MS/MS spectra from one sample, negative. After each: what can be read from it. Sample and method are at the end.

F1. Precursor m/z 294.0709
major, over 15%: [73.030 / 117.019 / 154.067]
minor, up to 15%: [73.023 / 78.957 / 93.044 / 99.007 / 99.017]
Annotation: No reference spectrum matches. Tentative formulas, best first: C12H12N3O6-, score 0.13. Fragments with one fitting formula: 73.030 C3H5O2-. Observed at 6.5 min.

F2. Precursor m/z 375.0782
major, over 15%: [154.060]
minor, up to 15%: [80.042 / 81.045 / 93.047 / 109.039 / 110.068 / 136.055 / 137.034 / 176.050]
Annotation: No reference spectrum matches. Tentative formulas, best first: C16H15N4O5S-, score 0.09. The spectrum may be mixed. Observed at 6.5 min.

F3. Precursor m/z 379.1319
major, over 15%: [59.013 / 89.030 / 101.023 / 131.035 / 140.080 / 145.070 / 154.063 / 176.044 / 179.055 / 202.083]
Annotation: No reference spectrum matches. No confident formula. Fragments with one fitting formula: 59.013 C2H3O2-. Observed at 6.5 min.

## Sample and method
Source: Homo sapiens
MS platform: ABI Sciex 6600 TripleTOF
Study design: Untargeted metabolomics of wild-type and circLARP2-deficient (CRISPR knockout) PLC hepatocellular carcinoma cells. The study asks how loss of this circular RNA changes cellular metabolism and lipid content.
Genotype: wild type
Material: Cultured cells
Strain: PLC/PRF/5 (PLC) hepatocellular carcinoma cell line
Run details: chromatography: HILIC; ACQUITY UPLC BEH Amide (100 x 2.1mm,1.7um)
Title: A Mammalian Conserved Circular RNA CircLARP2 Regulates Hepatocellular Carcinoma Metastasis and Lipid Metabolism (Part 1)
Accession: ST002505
